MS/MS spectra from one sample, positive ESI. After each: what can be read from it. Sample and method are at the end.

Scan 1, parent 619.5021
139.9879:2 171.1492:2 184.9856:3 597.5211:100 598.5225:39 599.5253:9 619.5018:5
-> Composition C35H68N2NaO5+; not identified further. Another ion of the same compound would help confirm this. Much of the strong signal is not assigned to this ion.

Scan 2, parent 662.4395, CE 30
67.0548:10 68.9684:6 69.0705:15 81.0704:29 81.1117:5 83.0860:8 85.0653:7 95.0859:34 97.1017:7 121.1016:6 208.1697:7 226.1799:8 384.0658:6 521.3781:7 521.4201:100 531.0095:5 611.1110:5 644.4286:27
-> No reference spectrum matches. Ranked ion formulas (unconfirmed): C36H60N3O8+ (score 0.09, explains 68%). Low-mass fragments fit 121.1016 C9H13+, 97.1017 C7H13+, 95.0859 C7H11+, 85.0653 C5H9O+, 83.0860 C6H11+, 81.0704 C6H9+, 69.0705 C5H9+, 67.0548 C5H7+.

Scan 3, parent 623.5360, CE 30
69.0705:3 70.0658:44[C4H8N+] 83.0861:2 95.0860:2 97.0766:2 115.0869:73[C5H11N2O+] 116.0709:10[C5H10NO2+] 133.0973:2 141.0658:2 159.0766:2 209.1900:3[C14H25O+] 305.2587:5 323.2691:17 324.2533:6 341.2797:9 605.5249:8 623.5358:100[precursor]
-> C37H71N2O5+; most likely C37H70N2O5 as [M+H]+. No structure assigned. Likely class: Carboxylic acids and derivatives. Confidence 0.98.
Ranked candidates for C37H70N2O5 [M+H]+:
CCCCCCC=CCCCCCCCCCC(=O)OC(CCCCCC)CCCCCCC(=O)NC(CCCN)C(=O)O (in silico), p=0.09
CCCCCCCCC=CCCCCCCCC(=O)OC(CCCCCCCCCCC)CC(=O)NC(CCCN)C(=O)O (in silico), p=0.04
other, p=0.87

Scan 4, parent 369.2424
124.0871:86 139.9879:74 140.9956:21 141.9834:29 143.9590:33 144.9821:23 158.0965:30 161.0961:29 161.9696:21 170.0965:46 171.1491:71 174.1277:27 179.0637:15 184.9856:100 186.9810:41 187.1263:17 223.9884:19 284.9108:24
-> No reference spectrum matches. No confident formula. Low-mass fragments fit 161.0961 C11H13O+, 158.0965 C11H12N+, 124.0871 C6H10N3+.

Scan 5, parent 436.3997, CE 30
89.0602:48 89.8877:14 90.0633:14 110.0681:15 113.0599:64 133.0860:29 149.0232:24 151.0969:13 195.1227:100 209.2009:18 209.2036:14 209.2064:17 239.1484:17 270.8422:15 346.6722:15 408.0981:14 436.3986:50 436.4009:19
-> C24H54NO5+; most likely C24H50O5 as [M+NH4]+. No structure assigned. Much of the strong signal is not assigned to this ion.

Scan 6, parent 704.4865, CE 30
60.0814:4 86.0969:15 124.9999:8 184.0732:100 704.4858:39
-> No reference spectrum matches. Ranked ion formulas (unconfirmed): C37H71NO9P+ (score 0.62, explains 55%). The first would be C37H70NO9P as [M+H]+. If C37H71NO9P+: fragments: 184.0732 C5H15NO4P+, 124.9999 C2H6O4P+, 86.0969 C5H12N+.

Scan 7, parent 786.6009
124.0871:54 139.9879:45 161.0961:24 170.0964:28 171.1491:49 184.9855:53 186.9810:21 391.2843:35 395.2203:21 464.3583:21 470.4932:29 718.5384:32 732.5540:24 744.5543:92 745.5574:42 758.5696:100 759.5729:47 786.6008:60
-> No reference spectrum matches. No confident formula. Low-mass fragments fit 124.0871 C6H10N3+.

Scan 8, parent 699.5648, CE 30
73.9144:2 99.0167:3 137.0686:50[C5H10N2NaO+] 159.0599:2 270.7238:3 399.3005:3[C23H40N2NaO2+] 400.2825:2[C23H39NNaO3+] 417.3101:3[C23H42N2NaO3+] 474.0000:3 482.5485:3 509.2767:3 585.4845:8 699.5652:100[precursor]
-> Tentatively CCCCCCCCC=CCCCCCCCC(=O)OC(C=CCCCCCCCC)CCCCCCC(=O)NC(CCCN)C(=O)O or a related isomer (C41H76N2O5, [M+Na]+). Another ion of the same compound would help confirm this. Confidence 0.52.

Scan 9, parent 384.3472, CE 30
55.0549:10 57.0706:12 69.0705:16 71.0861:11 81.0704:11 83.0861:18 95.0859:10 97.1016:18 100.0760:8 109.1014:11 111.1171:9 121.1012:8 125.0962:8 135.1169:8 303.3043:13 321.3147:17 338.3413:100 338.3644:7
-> Composition C23H46NO3+; not identified further.

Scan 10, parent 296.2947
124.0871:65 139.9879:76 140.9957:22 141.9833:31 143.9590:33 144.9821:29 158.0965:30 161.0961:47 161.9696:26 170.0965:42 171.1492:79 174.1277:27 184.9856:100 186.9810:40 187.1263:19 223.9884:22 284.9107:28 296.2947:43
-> Composition C19H38NO+; not identified further. This scan alone may not settle the call. Much of the strong signal is not assigned to this ion.

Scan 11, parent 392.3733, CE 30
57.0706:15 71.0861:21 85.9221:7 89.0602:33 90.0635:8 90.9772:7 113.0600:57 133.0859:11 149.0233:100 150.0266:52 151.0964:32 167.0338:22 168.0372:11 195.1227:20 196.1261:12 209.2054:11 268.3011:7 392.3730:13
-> Tentative composition C22H50NO4+. The call may need more than this one scan.

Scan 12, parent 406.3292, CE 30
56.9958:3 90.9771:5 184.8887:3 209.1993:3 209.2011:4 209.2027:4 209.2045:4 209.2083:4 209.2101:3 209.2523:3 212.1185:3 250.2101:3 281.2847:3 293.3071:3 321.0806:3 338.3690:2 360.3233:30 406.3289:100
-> Composition C23H45NNaO3+; not identified further. Another ion of the same compound would help confirm this.

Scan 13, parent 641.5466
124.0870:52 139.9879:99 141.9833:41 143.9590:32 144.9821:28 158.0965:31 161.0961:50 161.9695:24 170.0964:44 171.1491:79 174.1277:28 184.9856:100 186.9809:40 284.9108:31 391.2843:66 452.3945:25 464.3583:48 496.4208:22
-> Tentative composition C37H73N2O6+. Another ion of the same compound would help confirm this. Much of the strong signal is not assigned to this ion.

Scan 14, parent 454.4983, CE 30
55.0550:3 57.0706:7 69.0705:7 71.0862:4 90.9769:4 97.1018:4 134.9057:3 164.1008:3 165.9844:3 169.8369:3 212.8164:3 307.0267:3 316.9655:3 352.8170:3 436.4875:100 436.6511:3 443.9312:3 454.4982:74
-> Composition C30H64NO+; not identified further.

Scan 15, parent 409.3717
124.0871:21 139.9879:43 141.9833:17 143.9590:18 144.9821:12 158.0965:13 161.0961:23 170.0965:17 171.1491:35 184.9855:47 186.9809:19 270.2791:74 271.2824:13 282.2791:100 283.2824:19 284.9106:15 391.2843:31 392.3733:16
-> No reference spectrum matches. No confident formula. Low-mass fragments fit 170.0965 C12H12N+, 158.0965 C11H12N+, 124.0871 C6H10N3+.

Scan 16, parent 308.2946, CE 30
55.0549:17[C4H7+] 57.0706:20[C4H9+] 67.0548:30[C5H7+] 69.0705:43[C5H9+] 81.0704:49[C6H9+] 83.0860:40[C6H11+] 93.0704:14[C7H9+] 95.0860:53[C7H11+] 97.1015:29[C7H13+] 109.1014:42[C8H13+ (loss of C12H25NO)] 114.0914:12[C6H12NO+ (loss of C14H26)] 121.1013:29[C9H13+ (loss of C11H25NO)] 123.1169:20[C9H15+ (loss of C11H23NO)] 147.1168:13[C11H15+ (loss of C9H23NO)] 175.1480:12 273.2574:38 291.2680:76 308.2945:100[precursor]
-> Composition C20H38NO+; not identified further. Confidence 0.99.

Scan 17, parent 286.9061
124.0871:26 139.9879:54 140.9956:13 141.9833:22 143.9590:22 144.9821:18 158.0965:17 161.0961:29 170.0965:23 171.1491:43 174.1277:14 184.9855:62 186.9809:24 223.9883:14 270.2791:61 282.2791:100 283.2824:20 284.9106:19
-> Likely inorganic or metal-containing ion. This scan alone may not settle the call. Confidence 0.78.

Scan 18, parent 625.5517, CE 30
57.0706:2 69.0705:3 70.0658:68[C4H8N+] 81.0704:2 83.0861:4 97.0765:3 97.1016:3 115.0868:96[C5H11N2O+] 116.0708:13[C5H10NO2+] 133.0972:3 141.0659:2 237.2211:3 333.2898:6 351.3003:17 352.2845:7 369.3109:10 607.5408:8 625.5513:100[precursor]
-> Tentatively CCCCCCCCCCCCCCCC(=O)OC(CCCCCCCCCCCCC)CC(=O)NC(CCCN)C(=O)O or a related isomer (C37H72N2O5, [M+H]+). Likely class: Carboxylic acids and derivatives. Confidence 0.52.
Ranked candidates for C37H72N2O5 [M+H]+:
CCCCCCCCCCCCCCCC(=O)OC(CCCCCCCCCCCCC)CC(=O)NC(CCCN)C(=O)O, p=0.42
CCCCCCCCCCCCCCCC(=O)OC(CCCCCCCC)CCCCCCC(=O)NC(CCCN)C(=O)O, p=0.04
other, p=0.54

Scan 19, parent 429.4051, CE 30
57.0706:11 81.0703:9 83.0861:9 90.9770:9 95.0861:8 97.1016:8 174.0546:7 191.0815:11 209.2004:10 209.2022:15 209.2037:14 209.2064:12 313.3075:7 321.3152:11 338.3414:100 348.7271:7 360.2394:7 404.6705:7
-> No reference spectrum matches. No confident formula. Low-mass fragments fit 97.1016 C7H13+, 95.0861 C7H11+, 83.0861 C6H11+, 81.0703 C6H9+.

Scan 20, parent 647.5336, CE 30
71.9469:4 108.0953:1 133.0371:1 137.0686:42[C5H10N2NaO+] 338.8224:1 344.7818:1 373.2837:2[C21H38N2NaO2+] 374.2669:2[C21H37NNaO3+] 391.2916:3 391.2941:2[C21H40N2NaO3+] 461.5622:1 533.4545:5[C32H62NaO4+ (loss of C5H10N2O)] 608.4092:1 629.5203:2 629.5243:1 630.5072:4[C37H69NNaO5+ (loss of NH3)] 630.5107:2 647.5334:100[precursor]
-> C37H72N2NaO5+; most likely C37H72N2O5 as [M+Na]+. No structure assigned. Likely class: Carboxylic acids and derivatives. Confidence 0.88.
Ranked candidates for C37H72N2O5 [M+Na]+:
Ornithine-containing lipid, CC(C)CCCCCCCCCCCC(=O)OC(CCCCCCCCCCCC(C)C)CC(=O)NC(CCCN)C(=O)O, p=0.30
NAOrn 15:0/17:0, CCCCCCCCCCCCCCC(=O)OC(CCCCCCCC)CCCCCCCC(=O)NC(CCCN)C(=O)O, p=0.04
other, p=0.66

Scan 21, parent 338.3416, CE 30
55.0549:9[C4H7+] 57.0706:18[C4H9+] 69.0705:22[C5H9+] 71.0861:11[C5H11+] 81.0704:13[C6H9+] 83.0861:21[C6H11+] 95.0860:12[C7H11+] 97.1016:19[C7H13+] 109.1015:10[C8H13+] 111.1171:10[C8H15+] 114.0916:9[C6H12NO+] 121.1013:8[C9H13+] 135.1169:11[C10H15+] 171.1379:11 209.2030:7 303.3043:14 321.3148:24 338.3414:100[precursor]
-> Composition C22H44NO+; not identified further. Confidence 1.00.

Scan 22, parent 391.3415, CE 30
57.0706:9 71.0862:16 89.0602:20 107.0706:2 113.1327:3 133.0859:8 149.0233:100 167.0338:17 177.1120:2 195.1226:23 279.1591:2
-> Tentative composition C22H47O5+.

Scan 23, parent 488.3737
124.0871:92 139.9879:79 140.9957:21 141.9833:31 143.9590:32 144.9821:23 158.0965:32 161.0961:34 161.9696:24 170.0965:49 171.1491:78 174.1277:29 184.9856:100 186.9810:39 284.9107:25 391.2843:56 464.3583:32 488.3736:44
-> Tentative composition C30H50NO4+. This scan alone may not settle the call. Much of the strong signal is not assigned to this ion.

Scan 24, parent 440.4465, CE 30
54.0465:3 56.0501:5[C3H6N+] 57.0705:3[C4H9+] 60.0450:5[C2H6NO+] 71.0861:5[C5H11+] 95.0860:5[C7H11+] 114.8921:3 213.8330:3 232.8108:3 394.4411:9[C27H56N+ (loss of CH2O2)] 404.4250:4 410.4356:19 422.4357:16[C28H56NO+ (loss of H2O)] 440.4460:100[precursor]
-> Composition C28H58NO2+; not identified further. Confidence 0.95.

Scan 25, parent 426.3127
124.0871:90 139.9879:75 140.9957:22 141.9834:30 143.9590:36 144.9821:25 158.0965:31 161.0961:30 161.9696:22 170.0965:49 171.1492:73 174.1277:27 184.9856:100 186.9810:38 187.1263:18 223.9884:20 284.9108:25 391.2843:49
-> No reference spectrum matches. No confident formula. Low-mass fragments fit 174.1277 C12H16N+, 170.0965 C12H12N+, 161.0961 C11H13O+, 158.0965 C11H12N+, 124.0871 C6H10N3+.
